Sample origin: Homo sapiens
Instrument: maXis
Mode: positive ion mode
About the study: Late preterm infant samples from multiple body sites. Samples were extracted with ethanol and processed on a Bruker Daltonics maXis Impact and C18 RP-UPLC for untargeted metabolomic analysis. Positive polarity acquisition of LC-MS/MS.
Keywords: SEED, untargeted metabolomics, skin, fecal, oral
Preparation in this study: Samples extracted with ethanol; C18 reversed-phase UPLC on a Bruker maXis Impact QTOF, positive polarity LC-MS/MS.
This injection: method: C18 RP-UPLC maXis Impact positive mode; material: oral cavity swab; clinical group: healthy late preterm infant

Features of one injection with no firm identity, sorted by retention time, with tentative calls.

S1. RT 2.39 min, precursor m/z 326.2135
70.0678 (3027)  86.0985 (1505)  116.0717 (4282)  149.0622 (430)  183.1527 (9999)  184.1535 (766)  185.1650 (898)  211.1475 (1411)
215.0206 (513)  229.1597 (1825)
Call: Fragments with one fitting formula: 116.0717 C5H10NO2+, 86.0985 C5H12N+. Often a marker: 86.0985 (leucine or isoleucine immonium); isomers are possible. Formula: undetermined. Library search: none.

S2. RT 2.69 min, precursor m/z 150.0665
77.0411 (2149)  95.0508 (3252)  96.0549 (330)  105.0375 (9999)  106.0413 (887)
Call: C7H8N3O+; most likely C7H7N3O as [M+H]+. No structure assigned. Some main peaks are unassigned, so the spectrum may be mixed.

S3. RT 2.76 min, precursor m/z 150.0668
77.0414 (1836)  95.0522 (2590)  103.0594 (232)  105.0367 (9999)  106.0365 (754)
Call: C7H8N3O+; most likely C7H7N3O as [M+H]+. No structure assigned. Some main peaks are unassigned, so the spectrum may be mixed.

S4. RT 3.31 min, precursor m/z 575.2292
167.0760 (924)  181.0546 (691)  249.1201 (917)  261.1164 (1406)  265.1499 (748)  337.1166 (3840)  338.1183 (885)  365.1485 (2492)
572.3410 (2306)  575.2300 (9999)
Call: Best ion formula, uncertain: C31H36NaO9+. A better scan would help confirm this.

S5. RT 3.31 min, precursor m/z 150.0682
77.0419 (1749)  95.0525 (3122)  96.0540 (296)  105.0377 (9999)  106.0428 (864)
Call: Best ion formula, uncertain: C7H8N3O+. A better scan would help confirm this. Some main peaks are unassigned, so the spectrum may be mixed.

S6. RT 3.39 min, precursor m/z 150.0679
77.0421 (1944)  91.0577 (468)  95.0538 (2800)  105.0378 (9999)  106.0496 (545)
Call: C7H8N3O+; most likely C7H7N3O as [M+H]+. No structure assigned. Some main peaks are unassigned, so the spectrum may be mixed.

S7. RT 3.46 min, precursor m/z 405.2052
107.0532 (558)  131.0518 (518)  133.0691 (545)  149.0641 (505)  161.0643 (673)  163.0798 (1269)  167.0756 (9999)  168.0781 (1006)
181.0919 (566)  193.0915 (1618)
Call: Formula candidates: C18H33N2O6S+ (score 0.10, explains 96%). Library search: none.

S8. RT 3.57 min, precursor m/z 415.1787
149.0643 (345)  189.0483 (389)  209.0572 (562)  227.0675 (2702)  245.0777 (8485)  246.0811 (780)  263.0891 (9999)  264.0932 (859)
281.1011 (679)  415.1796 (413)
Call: Formula candidates: C21H27N4O3S+ (score 0.08, explains 100%). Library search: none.

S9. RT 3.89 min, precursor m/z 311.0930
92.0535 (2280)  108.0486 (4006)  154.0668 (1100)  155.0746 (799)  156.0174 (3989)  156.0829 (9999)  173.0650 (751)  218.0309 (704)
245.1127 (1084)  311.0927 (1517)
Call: Formula: undetermined. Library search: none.

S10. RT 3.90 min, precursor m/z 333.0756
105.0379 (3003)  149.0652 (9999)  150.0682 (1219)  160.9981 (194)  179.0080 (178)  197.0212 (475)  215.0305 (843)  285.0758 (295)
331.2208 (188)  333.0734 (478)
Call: Formula candidates: C12H17N2O7S+ (score 0.34, explains 92%). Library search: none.

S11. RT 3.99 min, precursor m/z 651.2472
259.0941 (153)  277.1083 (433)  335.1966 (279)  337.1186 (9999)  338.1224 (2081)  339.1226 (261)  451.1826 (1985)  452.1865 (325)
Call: Best ion formula, uncertain: C34H36N4NaO8+.

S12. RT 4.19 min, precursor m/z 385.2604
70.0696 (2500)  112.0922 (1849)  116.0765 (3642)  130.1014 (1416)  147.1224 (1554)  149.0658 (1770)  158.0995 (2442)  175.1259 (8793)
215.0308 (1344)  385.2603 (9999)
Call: Best ion formula, uncertain: C17H33N6O4+. A better scan would help confirm this.

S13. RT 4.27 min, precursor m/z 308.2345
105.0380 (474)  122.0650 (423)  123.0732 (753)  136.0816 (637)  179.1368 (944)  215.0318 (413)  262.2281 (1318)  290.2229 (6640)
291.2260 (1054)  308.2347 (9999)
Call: Neutral losses: H2O to 290.2229, CH2O2 to 262.2281. Formula candidates: C17H30N3O2+ (score 0.23, explains 26%). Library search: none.

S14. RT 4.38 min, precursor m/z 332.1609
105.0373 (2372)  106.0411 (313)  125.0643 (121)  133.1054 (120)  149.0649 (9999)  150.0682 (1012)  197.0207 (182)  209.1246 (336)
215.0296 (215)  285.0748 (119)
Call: Best ion formula, uncertain: C17H22N3O4+. Another ion of the same compound would help confirm this. Some main peaks are unassigned, so the spectrum may be mixed.

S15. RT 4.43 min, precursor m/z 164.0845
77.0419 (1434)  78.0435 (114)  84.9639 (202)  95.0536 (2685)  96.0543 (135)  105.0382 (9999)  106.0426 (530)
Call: Formula candidates: C5H14N3OS+ (score 0.14, explains 69%). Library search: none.

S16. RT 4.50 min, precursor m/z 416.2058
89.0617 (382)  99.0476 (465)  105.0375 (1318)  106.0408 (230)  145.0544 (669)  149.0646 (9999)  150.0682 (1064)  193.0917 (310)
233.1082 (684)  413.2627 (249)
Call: Best ion formula, uncertain: C23H30NO6+. Another ion of the same compound would help confirm this. Some main peaks are unassigned, so the spectrum may be mixed.

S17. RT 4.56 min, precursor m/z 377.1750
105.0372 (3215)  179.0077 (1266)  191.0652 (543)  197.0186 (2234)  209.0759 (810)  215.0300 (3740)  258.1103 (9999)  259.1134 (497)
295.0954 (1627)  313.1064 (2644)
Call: Formula candidates: C16H29N2O6S+ (score 0.14, explains 90%). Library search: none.

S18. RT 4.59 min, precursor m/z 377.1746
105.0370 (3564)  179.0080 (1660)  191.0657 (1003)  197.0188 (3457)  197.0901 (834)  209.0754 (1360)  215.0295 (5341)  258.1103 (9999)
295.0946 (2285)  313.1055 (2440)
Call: Formula candidates: C16H29N2O6S+ (score 0.12, explains 90%). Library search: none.

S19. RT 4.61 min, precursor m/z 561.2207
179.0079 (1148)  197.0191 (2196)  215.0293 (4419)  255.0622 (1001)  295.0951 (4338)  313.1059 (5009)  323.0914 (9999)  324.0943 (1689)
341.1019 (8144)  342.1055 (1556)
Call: Formula candidates: C31H33N2O8+ (score 0.12, explains 100%). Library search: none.

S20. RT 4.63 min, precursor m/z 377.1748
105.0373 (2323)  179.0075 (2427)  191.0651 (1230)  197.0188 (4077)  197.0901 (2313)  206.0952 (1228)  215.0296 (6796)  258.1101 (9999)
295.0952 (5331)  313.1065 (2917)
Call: Formula candidates: C16H29N2O6S+ (score 0.14, explains 89%). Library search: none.

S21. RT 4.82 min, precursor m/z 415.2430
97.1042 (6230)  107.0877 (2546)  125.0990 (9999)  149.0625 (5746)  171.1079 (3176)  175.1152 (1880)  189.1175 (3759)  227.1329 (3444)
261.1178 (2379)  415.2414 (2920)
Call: Best ion formula, uncertain: C23H36NaO5+. Another ion of the same compound would help confirm this. Some main peaks are unassigned, so the spectrum may be mixed.

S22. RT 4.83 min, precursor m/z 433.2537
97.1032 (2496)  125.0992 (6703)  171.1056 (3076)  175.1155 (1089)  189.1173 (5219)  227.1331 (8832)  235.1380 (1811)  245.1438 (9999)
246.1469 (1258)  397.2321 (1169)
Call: Neutral losses: 2 H2O to 397.2321. Fragments with one fitting formula: 97.1032 C7H13+. Formula: undetermined. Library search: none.

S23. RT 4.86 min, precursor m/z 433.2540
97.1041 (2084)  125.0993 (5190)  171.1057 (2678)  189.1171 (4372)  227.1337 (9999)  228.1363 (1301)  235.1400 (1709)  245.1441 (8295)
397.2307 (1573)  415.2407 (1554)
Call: Neutral losses: H2O to 415.2407, 2 H2O to 397.2307. Formula: undetermined. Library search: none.

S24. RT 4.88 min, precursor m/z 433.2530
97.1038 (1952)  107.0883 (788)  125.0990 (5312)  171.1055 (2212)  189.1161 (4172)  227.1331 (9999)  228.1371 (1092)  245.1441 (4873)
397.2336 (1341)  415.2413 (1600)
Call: Neutral losses: H2O to 415.2413, 2 H2O to 397.2336. Formula: undetermined. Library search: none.

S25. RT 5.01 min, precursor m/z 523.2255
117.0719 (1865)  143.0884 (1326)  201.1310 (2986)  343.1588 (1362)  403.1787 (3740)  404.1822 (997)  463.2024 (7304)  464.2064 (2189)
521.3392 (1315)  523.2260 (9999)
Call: Neutral losses: C2H4O2 to 463.2024, C6H12O6 to 343.1588. Formula: undetermined. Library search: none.

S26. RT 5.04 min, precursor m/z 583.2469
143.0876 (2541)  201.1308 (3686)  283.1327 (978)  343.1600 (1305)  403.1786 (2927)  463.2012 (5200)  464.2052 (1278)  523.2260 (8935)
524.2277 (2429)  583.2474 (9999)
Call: Neutral losses: C2H4O2 to 523.2260. Formula candidates: C26H39N4O9S+ (score 0.20, explains 97%). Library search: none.

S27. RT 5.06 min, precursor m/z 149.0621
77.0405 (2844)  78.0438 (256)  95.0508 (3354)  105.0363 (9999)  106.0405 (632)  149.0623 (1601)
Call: Formula candidates: C6H13O2S+ (score 0.23, explains 84%). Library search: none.

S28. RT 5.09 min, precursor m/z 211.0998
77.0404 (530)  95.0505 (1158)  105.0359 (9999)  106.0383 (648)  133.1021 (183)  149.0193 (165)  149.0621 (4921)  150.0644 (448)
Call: Formula candidates: C8H19O4S+ (score 0.26, explains 76%). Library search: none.

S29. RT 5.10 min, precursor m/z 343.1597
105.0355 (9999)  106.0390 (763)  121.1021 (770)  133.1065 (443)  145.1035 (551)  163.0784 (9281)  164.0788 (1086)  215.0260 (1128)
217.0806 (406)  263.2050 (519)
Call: Best ion formula, uncertain: C20H24ClN2O+. A better scan would help confirm this.
Peaks:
217.0806: C14H14Cl+
215.0260: C13H8ClO+
121.1021: C9H13+
105.0355: C7H5O+

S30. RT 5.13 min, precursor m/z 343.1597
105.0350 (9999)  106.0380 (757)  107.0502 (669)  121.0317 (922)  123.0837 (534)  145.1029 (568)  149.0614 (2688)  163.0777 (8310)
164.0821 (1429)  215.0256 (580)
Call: Best ion formula, uncertain: C20H24ClN2O+. A better scan would help confirm this.
Peaks:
215.0256: C13H8ClO+
145.1029: C11H13+
107.0502: C7H7O+
105.0350: C7H5O+

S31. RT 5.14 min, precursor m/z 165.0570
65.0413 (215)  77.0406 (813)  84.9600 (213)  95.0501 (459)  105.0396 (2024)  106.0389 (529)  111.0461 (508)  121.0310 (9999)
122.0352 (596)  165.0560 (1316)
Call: Fragments with one fitting formula: 111.0461 C6H7O2+. Formula candidates: C6H13O3S+ (score 0.11, explains 58%). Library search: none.

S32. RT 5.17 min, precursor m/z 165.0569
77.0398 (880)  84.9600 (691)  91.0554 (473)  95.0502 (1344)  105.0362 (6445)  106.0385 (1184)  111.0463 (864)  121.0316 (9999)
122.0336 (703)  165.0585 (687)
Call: Best ion formula, uncertain: C9H9O3+. A better scan would help confirm this. Some main peaks are unassigned, so the spectrum may be mixed.

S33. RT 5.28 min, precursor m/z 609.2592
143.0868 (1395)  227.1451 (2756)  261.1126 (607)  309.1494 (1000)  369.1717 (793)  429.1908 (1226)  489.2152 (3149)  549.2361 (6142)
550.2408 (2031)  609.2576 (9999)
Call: C28H42NaO13+; most likely C28H42O13 as [M+Na]+. No structure assigned. A better scan would help confirm this.
Peaks:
609.2576: precursor
429.1908: C22H30NaO7+
369.1717: C20H26NaO5+
227.1451: C16H19O+
143.0868: C11H11+

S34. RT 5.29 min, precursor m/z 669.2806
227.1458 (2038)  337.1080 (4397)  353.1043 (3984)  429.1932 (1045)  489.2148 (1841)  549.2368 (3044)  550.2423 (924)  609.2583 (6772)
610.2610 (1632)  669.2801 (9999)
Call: Best ion formula, uncertain: C30H46NaO15+.
Peaks:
669.2801: precursor
227.1458: C16H19O+
